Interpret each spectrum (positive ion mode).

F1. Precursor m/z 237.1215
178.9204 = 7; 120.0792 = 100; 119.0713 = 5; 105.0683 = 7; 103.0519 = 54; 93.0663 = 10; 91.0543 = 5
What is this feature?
Fragments with one fitting formula: 120.0792 C8H10N+, 91.0543 C7H7+. Possible markers: 120.0792 (phenylalanine immonium). RT = 102 s

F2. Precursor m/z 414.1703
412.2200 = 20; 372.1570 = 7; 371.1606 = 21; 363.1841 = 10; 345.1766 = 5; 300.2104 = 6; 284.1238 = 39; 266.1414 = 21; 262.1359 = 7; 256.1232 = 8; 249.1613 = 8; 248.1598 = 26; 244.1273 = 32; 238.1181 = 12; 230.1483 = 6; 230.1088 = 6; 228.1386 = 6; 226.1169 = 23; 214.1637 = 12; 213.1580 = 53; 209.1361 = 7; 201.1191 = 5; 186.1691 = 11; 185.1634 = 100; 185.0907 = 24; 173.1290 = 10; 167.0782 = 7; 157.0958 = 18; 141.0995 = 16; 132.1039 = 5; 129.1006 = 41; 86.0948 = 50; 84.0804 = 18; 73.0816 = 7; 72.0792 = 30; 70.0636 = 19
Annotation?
Losses from the precursor: HNCO to 371.1606. Fragments with one fitting formula: 86.0948 C5H12N+, 84.0804 C5H10N+, 72.0792 C4H10N+, 70.0636 C4H8N+. Possible markers: 86.0948 (leucine or isoleucine immonium), 84.0804 (lysine or pipecolate immonium), 70.0636 (proline immonium). RT = 164 s

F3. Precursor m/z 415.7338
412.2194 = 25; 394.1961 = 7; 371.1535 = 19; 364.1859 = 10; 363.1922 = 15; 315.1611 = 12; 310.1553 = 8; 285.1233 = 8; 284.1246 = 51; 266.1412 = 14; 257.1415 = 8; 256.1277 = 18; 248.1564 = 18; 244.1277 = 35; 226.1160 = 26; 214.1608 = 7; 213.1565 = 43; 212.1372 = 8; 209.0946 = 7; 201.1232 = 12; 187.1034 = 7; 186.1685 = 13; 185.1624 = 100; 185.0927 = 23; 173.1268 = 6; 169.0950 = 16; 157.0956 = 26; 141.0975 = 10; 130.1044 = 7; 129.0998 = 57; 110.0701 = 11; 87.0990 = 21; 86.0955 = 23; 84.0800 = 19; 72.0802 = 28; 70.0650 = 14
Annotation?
Fragments with one fitting formula: 86.0955 C5H12N+, 84.0800 C5H10N+, 72.0802 C4H10N+, 70.0650 C4H8N+. Possible markers: 86.0955 (leucine or isoleucine immonium), 84.0800 (lysine or pipecolate immonium). RT = 165 s

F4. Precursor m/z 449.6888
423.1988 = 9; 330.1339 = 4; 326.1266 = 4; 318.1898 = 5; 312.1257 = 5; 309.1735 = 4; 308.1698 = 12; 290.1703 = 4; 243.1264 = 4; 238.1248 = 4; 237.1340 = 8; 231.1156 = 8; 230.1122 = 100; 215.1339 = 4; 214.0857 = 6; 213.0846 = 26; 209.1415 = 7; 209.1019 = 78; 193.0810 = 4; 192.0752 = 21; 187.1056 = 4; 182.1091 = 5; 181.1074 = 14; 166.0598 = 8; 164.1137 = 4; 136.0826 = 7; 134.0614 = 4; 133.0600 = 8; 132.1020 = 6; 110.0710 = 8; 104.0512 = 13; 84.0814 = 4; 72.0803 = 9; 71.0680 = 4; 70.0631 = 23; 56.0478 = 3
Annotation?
Fragments with one fitting formula: 72.0803 C4H10N+, 70.0631 C4H8N+. Possible markers: 70.0631 (proline immonium). RT = 167 s

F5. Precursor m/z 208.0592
162.0538 = 70 = C9H8NO2+; 148.0365 = 11; 145.0439 = 2; 144.0430 = 76 = C9H6NO+; 138.9609 = 2; 135.0605 = 3; 134.0587 = 18 = C8H8NO+; 133.0520 = 3; 119.0507 = 4; 117.0529 = 7; 116.0480 = 100 = C8H6N+; 107.0481 = 8 = C7H7O+; 106.0683 = 2; 92.0486 = 11 = C6H6N+; 91.0560 = 3; 90.0415 = 4; 89.0368 = 19 = C7H5+; 79.0519 = 4; 65.0382 = 5 = C5H5+
Identity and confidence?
C10H10NO4+; most likely C10H9NO4 as [M+H]+. No structure assigned. This scan alone may not settle the call. RT = 176 s.
Candidates for C10H9NO4 [M+H]+, with the chance of each: 2-(7-hydroxy-2-oxo-1,3-dihydroindol-3-yl)acetic acid, O=C(O)CC1C(=O)Nc2c(O)cccc21: 11% | 2-(6-hydroxy-2-oxo-1,3-dihydroindol-3-yl)acetic acid, O=C(O)CC1C(=O)Nc2cc(O)ccc21: 4% | something else: 85%

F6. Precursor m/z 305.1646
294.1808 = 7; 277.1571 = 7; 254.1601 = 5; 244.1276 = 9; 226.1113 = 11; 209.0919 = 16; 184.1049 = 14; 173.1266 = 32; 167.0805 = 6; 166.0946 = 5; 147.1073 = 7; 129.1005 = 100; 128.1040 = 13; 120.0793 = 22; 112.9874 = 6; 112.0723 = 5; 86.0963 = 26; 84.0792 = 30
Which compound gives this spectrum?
Fragments with one fitting formula: 120.0793 C8H10N+, 86.0963 C5H12N+, 84.0792 C5H10N+. Possible markers: 120.0793 (phenylalanine immonium), 86.0963 (leucine or isoleucine immonium), 84.0792 (lysine or pipecolate immonium). RT = 189 s

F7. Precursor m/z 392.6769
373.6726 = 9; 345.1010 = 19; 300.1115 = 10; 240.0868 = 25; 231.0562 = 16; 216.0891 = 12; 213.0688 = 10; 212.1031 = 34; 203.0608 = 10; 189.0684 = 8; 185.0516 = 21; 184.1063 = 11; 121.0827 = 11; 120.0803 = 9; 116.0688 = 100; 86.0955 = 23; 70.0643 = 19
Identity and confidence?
Fragments with one fitting formula: 120.0803 C8H10N+, 116.0688 C5H10NO2+, 86.0955 C5H12N+, 70.0643 C4H8N+. Possible markers: 86.0955 (leucine or isoleucine immonium), 70.0643 (proline immonium). RT = 189 s

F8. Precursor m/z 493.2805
493.2794 = 66 = C28H37N4O4+ (precursor); 476.2567 = 11; 465.2540 = 4; 464.2515 = 10 = C27H34N3O4+; 451.2351 = 3; 419.1989 = 9; 348.1153 = 5; 323.1635 = 3; 322.1391 = 7; 294.1444 = 3; 280.0986 = 4; 269.0819 = 8; 267.0949 = 3; 266.0891 = 23; 265.0839 = 100 = C17H13O3+; 253.0861 = 8; 252.0731 = 9; 251.0685 = 35 = C16H11O3+; 237.0878 = 3; 229.2002 = 20 = C11H25N4O+; 225.0934 = 4; 214.1884 = 12 = C11H24N3O+; 212.1729 = 5 = C11H22N3O+; 188.0564 = 3; 186.0854 = 3; 171.1451 = 6; 155.1159 = 33 = C8H15N2O+; 129.1360 = 6; 120.0547 = 14 = C6H6N3+; 119.0474 = 14 = C8H7O+; 113.0696 = 7 = C5H9N2O+; 112.1119 = 9 = C7H14N+; 86.0957 = 5 = C5H12N+
Identity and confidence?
Tentatively O=C1C2c3cc(ccc3OC2c2ccc(O)cc2)C2CC(O)=NCCCN1CCCCNCCCN2 or a related isomer (C28H36N4O4, [M+H]+). RT = 203 s.
Candidates for C28H36N4O4 [M+H]+, with the chance of each: O=C1C2c3cc(ccc3OC2c2ccc(O)cc2)C2CC(O)=NCCCN1CCCCNCCCN2: 35% | O=C1CC2NCCCNCCCCN(CCCN1)C(=O)C=Cc1ccc(O)c(c1)Oc1ccc2cc1: 12% | O=C1CC2NCCCNCCCCN(CCCN1)C(=O)C1c3c(cccc32)OC1c1ccc(O)cc1: 11% | O=C1CC2NCCCCNCCCN(CCCN1)C(=O)C1c3cc2ccc3OC1c1ccc(O)cc1: 6% | something else: 36%

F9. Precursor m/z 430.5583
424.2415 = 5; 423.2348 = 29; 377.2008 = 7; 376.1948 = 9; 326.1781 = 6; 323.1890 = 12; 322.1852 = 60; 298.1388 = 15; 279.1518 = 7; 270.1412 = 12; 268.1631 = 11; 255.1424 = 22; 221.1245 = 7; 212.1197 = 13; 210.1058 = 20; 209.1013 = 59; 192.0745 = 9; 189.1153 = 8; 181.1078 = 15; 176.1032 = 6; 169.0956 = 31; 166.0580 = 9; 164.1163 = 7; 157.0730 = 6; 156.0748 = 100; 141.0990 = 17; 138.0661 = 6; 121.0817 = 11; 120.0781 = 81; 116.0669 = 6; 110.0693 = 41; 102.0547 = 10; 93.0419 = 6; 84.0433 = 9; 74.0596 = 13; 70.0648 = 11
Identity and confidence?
Fragments with one fitting formula: 102.0547 C4H8NO2+, 84.0433 C4H6NO+, 74.0596 C3H8NO+, 70.0648 C4H8N+. RT = 207 s

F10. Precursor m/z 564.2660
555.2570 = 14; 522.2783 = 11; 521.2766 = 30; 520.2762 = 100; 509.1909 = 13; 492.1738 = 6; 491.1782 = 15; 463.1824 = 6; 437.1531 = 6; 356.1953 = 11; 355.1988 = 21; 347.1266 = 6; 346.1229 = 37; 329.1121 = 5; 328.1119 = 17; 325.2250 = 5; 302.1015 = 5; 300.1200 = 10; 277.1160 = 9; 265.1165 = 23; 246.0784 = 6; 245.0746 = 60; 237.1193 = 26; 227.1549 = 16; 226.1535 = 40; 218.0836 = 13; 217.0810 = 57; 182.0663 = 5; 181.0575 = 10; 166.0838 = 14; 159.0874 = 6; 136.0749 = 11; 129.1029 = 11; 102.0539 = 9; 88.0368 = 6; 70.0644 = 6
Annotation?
Fragments with one fitting formula: 102.0539 C4H8NO2+, 70.0644 C4H8N+. RT = 215 s

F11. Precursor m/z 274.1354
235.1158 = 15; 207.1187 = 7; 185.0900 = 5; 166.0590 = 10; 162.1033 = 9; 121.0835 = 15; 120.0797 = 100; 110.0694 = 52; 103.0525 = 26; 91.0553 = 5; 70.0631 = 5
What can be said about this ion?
Fragments with one fitting formula: 120.0797 C8H10N+. Possible markers: 120.0797 (phenylalanine immonium). Candidate ion formulas, none certain: C15H20N3S+, score 0.18. RT = 218 s

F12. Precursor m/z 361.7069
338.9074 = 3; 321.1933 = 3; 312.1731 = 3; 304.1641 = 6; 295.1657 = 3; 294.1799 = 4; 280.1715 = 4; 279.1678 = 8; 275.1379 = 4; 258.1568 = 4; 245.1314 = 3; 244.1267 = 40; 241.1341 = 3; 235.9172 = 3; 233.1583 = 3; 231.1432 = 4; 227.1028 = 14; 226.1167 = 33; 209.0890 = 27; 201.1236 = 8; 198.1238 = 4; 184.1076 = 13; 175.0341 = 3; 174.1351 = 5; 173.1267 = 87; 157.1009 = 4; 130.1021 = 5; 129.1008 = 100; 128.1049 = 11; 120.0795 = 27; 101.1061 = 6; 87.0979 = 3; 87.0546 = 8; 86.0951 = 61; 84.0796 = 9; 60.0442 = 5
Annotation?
Fragments with one fitting formula: 120.0795 C8H10N+, 101.1061 C5H13N2+, 87.0546 C3H7N2O+, 86.0951 C5H12N+, 84.0796 C5H10N+, 60.0442 C2H6NO+. Possible markers: 120.0795 (phenylalanine immonium), 86.0951 (leucine or isoleucine immonium). RT = 224 s

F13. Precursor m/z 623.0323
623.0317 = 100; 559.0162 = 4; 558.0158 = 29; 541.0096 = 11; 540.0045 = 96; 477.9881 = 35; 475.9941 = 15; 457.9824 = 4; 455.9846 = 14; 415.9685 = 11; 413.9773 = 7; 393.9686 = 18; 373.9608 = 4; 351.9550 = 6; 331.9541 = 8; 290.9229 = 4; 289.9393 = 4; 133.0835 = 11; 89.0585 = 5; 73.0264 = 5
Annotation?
Fragments with one fitting formula: 89.0585 C4H9O2+, 73.0264 C3H5O2+. RT = 288 s

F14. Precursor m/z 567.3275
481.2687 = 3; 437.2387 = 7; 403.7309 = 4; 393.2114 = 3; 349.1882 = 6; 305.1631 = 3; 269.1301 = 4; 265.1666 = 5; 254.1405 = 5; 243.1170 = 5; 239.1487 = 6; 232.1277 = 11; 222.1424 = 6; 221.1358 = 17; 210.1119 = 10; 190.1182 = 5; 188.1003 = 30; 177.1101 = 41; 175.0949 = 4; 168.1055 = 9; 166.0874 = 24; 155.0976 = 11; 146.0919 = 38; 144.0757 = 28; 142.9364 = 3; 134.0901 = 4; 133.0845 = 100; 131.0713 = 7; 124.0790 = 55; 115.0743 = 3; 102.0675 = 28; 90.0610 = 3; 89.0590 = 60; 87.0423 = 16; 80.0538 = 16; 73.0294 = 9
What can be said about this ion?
Fragments with one fitting formula: 89.0590 C4H9O2+, 87.0423 C4H7O2+. Possible markers: 89.0590 (polyethylene glycol unit). RT = 289 s

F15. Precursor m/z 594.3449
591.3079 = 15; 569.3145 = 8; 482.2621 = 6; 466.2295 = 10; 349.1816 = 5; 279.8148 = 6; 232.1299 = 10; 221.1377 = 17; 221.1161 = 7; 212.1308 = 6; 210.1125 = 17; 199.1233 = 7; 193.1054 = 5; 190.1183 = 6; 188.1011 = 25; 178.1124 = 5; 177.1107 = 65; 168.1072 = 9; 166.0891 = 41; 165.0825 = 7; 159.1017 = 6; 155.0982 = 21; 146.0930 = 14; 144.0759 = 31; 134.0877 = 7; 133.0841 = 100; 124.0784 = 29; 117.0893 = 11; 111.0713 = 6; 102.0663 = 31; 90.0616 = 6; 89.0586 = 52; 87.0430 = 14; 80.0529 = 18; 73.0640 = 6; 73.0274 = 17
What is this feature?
Fragments with one fitting formula: 89.0586 C4H9O2+, 87.0430 C4H7O2+, 73.0274 C3H5O2+. Possible markers: 89.0586 (polyethylene glycol unit). RT = 290 s

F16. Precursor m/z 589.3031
589.3055 = 23; 569.3091 = 6; 467.2427 = 9 = C29H31N4O2+; 466.2284 = 50 = C26H32N3O5+; 465.2227 = 81 = C28H33O6+; 464.2180 = 100 = C31H30NO3+; 447.2141 = 8 = C28H31O5+; 422.2383 = 8; 421.2330 = 25; 407.2156 = 10; 406.2106 = 24; 405.1989 = 12; 393.1982 = 9 = C20H29N2O6+; 348.2071 = 36 = C15H30N3O6+; 346.1876 = 12 = C22H24N3O+; 343.1646 = 11 = C24H23O2+; 333.1795 = 8; 331.1734 = 7 = C17H23N4O3+; 299.1397 = 6 = C22H19O+; 221.1352 = 15 = C10H21O5+; 188.1022 = 7; 177.1105 = 35; 155.0974 = 6; 146.0904 = 17 = C5H12N3O2+; 144.0756 = 14 = C5H10N3O2+; 133.0837 = 85; 131.0675 = 7; 124.0785 = 23; 113.0584 = 15 = C6H9O2+; 102.0663 = 29; 90.0617 = 8; 89.0587 = 84; 87.0410 = 12; 80.0535 = 39; 73.0273 = 37 = C3H5O2+; 71.0490 = 10 = C4H7O+
What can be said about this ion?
Ion formula probably C33H41N4O6+. Class: Tetrapyrroles and derivatives. RT = 291 s.
Candidates for C33H40N4O6 [M+H]+, with the chance of each: CC=C1C(=CC2=NC(=Cc3[nH]c(CC4NC(=O)C(CC)=C4C)c(C)c3CCC(=O)O)C(CCC(=O)O)=C2C)NC(=O)C1C (in silico): 10% | something else: 90%

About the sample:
Organism: Homo sapiens
Mass spectrometer: maXis
Preparation in this study: Stool extracted overnight at 4 C in 70% methanol with sulfamethoxazole standard, diluted 1:4; Kinetex C18 UPLC, Bruker maxis qTOF, positive mode, data-dependent MS2.
Clinical group: ulcerative colitis
Material: feces
Dataset: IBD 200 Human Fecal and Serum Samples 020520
